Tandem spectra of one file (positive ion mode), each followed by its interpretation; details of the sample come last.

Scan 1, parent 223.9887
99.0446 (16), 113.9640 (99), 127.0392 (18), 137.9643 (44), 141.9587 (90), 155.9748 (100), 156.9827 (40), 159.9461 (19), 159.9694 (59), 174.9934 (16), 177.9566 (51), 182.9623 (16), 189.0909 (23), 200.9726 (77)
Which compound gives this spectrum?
Reads as inorganic or metal-containing ion. Retention 113 s.

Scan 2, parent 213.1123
71.0499 (22, C4H7O+ (loss of C7H10O3)), 81.0705 (29, C6H9+ (loss of C5H8O4)), 85.0655 (34, C5H9O+ (loss of C6H8O3)), 88.0763 (39), 93.0704 (35, C7H9+ (loss of C4H8O4)), 95.0861 (49, C7H11+ (loss of C4H6O4)), 107.0861 (28, C8H11+ (loss of C3H6O4)), 109.0653 (23, C7H9O+ (loss of C4H8O3)), 129.0548 (34, C6H9O3+ (loss of C5H8O)), 135.0806 (100, C9H11O+ (loss of C2H6O3)), 149.0962 (25, C10H13O+ (loss of CH2O2 + H2O)), 149.9610 (25), 153.0912 (37, C9H13O2+ (loss of C2H4O2)), 195.1018 (30, C11H15O3+ (loss of H2O))
Annotation?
Likely formula C11H16O4 ([M+H]+, ion C11H17O4+). Retention 122 s.

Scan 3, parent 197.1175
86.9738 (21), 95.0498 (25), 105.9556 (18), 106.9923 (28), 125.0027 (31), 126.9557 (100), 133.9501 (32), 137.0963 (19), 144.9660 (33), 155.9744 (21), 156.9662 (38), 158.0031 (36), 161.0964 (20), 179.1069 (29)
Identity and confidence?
Tentative composition C11H17O3+. Some main peaks are unassigned, so the spectrum may be mixed. Retention 113 s.

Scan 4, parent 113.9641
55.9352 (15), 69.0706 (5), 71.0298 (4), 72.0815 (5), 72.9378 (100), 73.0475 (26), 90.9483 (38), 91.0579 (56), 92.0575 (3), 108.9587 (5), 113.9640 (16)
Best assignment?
Probably not a sample metabolite as such: iron adduct ion, FeC2H4NO+. Retention 120 s.

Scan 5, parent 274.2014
95.0497 (41, C6H7O+ (loss of C8H21NO3)), 95.0860 (13, C7H11+ (loss of C7H17NO4)), 99.0446 (47, C5H7O2+ (loss of C9H21NO2)), 104.0711 (16), 109.0652 (28, C7H9O+ (loss of C7H19NO3)), 135.0806 (17, C9H11O+ (loss of C5H17NO3)), 151.1119 (24), 153.0912 (90), 169.1225 (28, C10H17O2+ (loss of C4H11NO2)), 211.1330 (100, C12H19O3+ (loss of C2H9NO)), 212.1364 (18), 229.1436 (22, C12H21O4+ (loss of C2H7N)), 241.1075 (9), 274.2013 (22, C14H28NO4+ (precursor))
Annotation?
Tentative composition C14H28NO4+. Retention 138 s.

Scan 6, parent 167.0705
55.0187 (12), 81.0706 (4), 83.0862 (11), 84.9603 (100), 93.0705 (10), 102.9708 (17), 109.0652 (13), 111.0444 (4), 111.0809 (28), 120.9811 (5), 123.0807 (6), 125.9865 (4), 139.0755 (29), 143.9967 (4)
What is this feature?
The ion is C9H11O3+. Some main peaks are unassigned, so the spectrum may be mixed. Retention 124 s.

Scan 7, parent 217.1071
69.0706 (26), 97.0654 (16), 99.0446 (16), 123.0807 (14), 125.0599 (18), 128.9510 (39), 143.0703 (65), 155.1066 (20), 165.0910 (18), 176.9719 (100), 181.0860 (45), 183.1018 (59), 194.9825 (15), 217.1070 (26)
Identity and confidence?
The ion is C10H17O5+. Retention 132 s.

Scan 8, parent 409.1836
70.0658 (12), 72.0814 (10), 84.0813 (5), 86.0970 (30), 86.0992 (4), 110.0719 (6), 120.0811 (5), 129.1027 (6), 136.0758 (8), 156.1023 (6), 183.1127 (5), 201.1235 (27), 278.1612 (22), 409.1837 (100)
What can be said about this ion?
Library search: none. Ranked ion formulas (unconfirmed): C17H25N6O6+ 0.11. Fragments with one fitting formula: 156.1023 C8H14NO2+, 136.0758 C8H10NO+, 129.1027 C6H13N2O+, 120.0811 C8H10N+, 110.0719 C5H8N3+, 86.0970 C5H12N+, 84.0813 C5H10N+. Commonly read as 136.0758 (tyrosine immonium), 120.0811 (phenylalanine immonium), 110.0719 (histidine immonium), though other structures fit. Retention 139 s.

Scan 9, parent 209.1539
71.0499 (20, C4H7O+ (loss of C9H14O)), 85.0653 (22, C5H9O+ (loss of C8H12O)), 93.0705 (17, C7H9+ (loss of C6H12O2)), 99.0446 (20, C5H7O2+ (loss of C8H14)), 109.0652 (14, C7H9O+ (loss of C6H12O)), 123.0808 (54, C8H11O+ (loss of C5H10O)), 131.0858 (14, C10H11+ (loss of C3H10O2)), 133.1014 (29, C10H13+ (loss of C3H8O2)), 149.0598 (19), 151.0393 (12), 151.1118 (41, C10H15O+ (loss of C3H6O)), 187.9169 (100), 205.9277 (47), 209.1538 (15, C13H21O2+ (precursor))
Identity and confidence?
Likely formula C13H20O2 ([M+H]+, ion C13H21O2+). Retention 118 s.

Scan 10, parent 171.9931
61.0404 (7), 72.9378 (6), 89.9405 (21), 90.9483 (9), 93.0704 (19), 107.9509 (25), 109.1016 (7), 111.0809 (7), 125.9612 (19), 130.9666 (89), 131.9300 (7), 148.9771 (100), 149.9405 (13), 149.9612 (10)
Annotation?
Reads as inorganic or metal-containing ion. Retention 121 s.

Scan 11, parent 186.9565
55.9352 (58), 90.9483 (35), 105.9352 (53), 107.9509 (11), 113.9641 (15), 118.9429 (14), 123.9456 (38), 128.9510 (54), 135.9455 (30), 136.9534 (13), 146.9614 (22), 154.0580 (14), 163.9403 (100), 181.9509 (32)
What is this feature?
Reads as inorganic or metal-containing ion. Retention 125 s.

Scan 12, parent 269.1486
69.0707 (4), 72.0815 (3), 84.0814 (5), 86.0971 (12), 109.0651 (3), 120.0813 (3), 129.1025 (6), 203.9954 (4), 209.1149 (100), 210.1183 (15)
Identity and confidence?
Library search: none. Formula: undetermined. Fragments with one fitting formula: 129.1025 C6H13N2O+, 86.0971 C5H12N+, 84.0814 C5H10N+. Retention 128 s.

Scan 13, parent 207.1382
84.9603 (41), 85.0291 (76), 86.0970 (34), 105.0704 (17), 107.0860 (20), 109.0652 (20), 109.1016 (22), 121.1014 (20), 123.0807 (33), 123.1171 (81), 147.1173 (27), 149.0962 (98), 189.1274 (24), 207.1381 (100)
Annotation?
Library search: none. Formula: undetermined. Mass differences fit H2O to 189.1274, C2H4O2 to 147.1173. Fragments with one fitting formula: 149.0962 C10H13O+, 147.1173 C11H15+, 123.1171 C9H15+, 123.0807 C8H11O+, 121.1014 C9H13+, 109.1016 C8H13+, 109.0652 C7H9O+, 107.0860 C8H11+, 105.0704 C8H9+, 86.0970 C5H12N+, 85.0291 C4H5O2+. Commonly read as 86.0970 (leucine or isoleucine immonium), though other structures fit. Retention 138 s.

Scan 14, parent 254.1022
90.9773 (8), 136.0759 (100, C8H10NO+ (loss of C4H6O4)), 137.0793 (10), 165.0548 (6, C9H9O3+ (loss of C3H7NO2)), 183.9121 (4), 194.9437 (3), 195.0995 (7), 208.0970 (41, C11H14NO3+ (loss of CH2O2)), 209.1002 (6), 213.9231 (16), 231.9336 (5), 236.9387 (3)
Best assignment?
Tentative composition C12H16NO5+. Another ion of the same compound would help confirm this. Retention 116 s.

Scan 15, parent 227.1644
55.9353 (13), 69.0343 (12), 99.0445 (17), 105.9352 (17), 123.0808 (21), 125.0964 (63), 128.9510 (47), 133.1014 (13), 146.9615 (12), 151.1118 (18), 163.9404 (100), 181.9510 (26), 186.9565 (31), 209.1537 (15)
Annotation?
Likely formula C13H22O3 ([M+H]+, ion C13H23O3+). Some main peaks are unassigned, so the spectrum may be mixed. Retention 118 s.

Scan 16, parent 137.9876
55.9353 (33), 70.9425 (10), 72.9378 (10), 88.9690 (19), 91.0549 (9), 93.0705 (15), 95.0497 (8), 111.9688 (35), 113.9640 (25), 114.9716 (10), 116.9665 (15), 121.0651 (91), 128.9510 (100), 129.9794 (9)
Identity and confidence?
Reads as inorganic or metal-containing ion. Retention 116 s.

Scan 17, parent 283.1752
87.0448 (4), 89.0603 (100, C4H9O2+ (loss of C8H18O5)), 90.0638 (3), 133.0861 (40, C6H13O3+ (loss of C6H14O4)), 136.0761 (4), 138.1281 (5), 177.1123 (6, C8H17O4+ (loss of C4H10O3)), 206.1539 (7), 224.1645 (51), 267.1570 (4), 283.1747 (6, C12H27O7+ (precursor))
Annotation?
[M+H]+ of C12H26O7, probably Hexaethylene glycol, OCCOCCOCCOCCOCCOCCO. Likely class: Organooxygen compounds. A better scan would help confirm this. Retention 117 s.
Ranked candidates for C12H26O7 [M+H]+: Hexaethylene glycol, OCCOCCOCCOCCOCCOCCO 87%; not listed 13%

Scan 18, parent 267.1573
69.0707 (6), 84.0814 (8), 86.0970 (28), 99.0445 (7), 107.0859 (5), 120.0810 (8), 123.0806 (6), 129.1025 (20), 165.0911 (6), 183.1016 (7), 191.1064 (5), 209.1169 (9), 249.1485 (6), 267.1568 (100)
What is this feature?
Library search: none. Formula: undetermined. Fragments with one fitting formula: 129.1025 C6H13N2O+, 123.0806 C8H11O+, 120.0810 C8H10N+, 99.0445 C5H7O2+, 86.0970 C5H12N+, 84.0814 C5H10N+. Commonly read as 120.0810 (phenylalanine immonium), 86.0970 (leucine or isoleucine immonium), 84.0814 (lysine or pipecolate immonium), though other structures fit. Retention 137 s.

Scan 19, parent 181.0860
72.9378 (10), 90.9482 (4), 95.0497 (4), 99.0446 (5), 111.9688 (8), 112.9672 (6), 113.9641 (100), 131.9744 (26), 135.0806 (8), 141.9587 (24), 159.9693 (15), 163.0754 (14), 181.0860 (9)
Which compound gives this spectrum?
Tentative composition C10H13O3+. Some main peaks are unassigned, so the spectrum may be mixed. Retention 134 s.

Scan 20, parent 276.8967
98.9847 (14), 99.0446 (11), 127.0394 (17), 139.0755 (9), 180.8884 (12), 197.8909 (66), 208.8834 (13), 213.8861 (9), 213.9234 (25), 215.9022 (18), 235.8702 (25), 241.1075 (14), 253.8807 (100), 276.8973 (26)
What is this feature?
Reads as inorganic or metal-containing ion. A better scan would help confirm this. Retention 123 s.

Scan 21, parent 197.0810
73.0291 (17, C3H5O2+ (loss of C7H8O2)), 93.0704 (13, C7H9+ (loss of C3H4O4)), 95.0496 (66, C6H7O+ (loss of C4H6O3)), 99.0445 (26, C5H7O2+ (loss of C5H6O2)), 111.0808 (15, C7H11O+ (loss of C3H2O3)), 125.0599 (20, C7H9O2+ (loss of C3H4O2)), 126.9556 (15), 135.0806 (39, C9H11O+ (loss of CH2O3)), 139.0754 (16, C8H11O2+ (loss of C2H2O2)), 151.0390 (50, C8H7O3+ (loss of C2H6O)), 153.0911 (20, C9H13O2+ (loss of CO2)), 163.0754 (42), 179.0703 (22, C10H11O3+ (loss of H2O)), 181.0860 (100)
What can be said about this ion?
Likely formula C10H12O4 ([M+H]+, ion C10H13O4+). Retention 134 s.

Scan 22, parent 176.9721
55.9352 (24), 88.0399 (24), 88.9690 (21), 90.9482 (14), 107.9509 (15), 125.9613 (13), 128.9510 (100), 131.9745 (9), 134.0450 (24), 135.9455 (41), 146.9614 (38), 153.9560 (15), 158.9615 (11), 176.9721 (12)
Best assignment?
Reads as inorganic or metal-containing ion. Retention 120 s.

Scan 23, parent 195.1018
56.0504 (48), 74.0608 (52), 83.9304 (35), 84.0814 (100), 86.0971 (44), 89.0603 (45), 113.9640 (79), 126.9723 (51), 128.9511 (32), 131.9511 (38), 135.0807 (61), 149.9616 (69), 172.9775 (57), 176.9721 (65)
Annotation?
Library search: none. Formula: undetermined. Mass differences fit C2H4O2 to 135.0807. Fragments with one fitting formula: 135.0807 C9H11O+, 89.0603 C4H9O2+, 86.0971 C5H12N+, 84.0814 C5H10N+. Commonly read as 89.0603 (polyethylene glycol unit), 86.0971 (leucine or isoleucine immonium), 84.0814 (lysine or pipecolate immonium), though other structures fit. Retention 123 s.

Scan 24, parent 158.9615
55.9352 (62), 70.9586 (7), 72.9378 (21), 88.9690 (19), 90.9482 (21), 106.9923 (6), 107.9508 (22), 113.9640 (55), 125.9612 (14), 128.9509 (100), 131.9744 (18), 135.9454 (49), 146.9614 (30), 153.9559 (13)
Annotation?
Reads as inorganic or metal-containing ion. Retention 130 s.

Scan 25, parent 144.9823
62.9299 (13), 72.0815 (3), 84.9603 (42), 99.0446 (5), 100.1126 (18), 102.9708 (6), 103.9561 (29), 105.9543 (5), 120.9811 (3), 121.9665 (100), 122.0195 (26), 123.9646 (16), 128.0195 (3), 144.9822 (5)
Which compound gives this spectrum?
Reads as inorganic or metal-containing ion. Retention 119 s.

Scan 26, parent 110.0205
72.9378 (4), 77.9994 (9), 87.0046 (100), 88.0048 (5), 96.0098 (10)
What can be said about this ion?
Probably not a sample metabolite as such: magnesium adduct ion, MgC2H4N3O+. Retention 124 s.

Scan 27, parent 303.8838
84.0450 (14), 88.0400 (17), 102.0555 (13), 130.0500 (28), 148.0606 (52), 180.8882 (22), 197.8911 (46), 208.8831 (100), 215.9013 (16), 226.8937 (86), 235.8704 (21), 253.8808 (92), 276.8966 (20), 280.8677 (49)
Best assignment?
Reads as inorganic or metal-containing ion. Retention 116 s.

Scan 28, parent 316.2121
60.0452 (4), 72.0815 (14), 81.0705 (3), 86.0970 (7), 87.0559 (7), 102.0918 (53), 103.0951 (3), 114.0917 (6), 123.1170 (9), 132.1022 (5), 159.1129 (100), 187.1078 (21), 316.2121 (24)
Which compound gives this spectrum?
Tentative composition C16H30NO5+. A better scan would help confirm this. Some main peaks are unassigned, so the spectrum may be mixed. Retention 129 s.

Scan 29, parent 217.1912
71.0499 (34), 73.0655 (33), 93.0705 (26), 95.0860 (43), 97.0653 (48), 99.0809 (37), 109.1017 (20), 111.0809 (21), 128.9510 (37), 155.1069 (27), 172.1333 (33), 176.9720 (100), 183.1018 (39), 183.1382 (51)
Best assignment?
Tentative composition C11H25N2O2+. Another ion of the same compound would help confirm this. Some main peaks are unassigned, so the spectrum may be mixed. Retention 136 s.

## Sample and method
Organism: Homo sapiens
Acquired on: Q Exactive
Study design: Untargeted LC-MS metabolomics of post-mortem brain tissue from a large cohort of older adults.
Material: brain tissue
Data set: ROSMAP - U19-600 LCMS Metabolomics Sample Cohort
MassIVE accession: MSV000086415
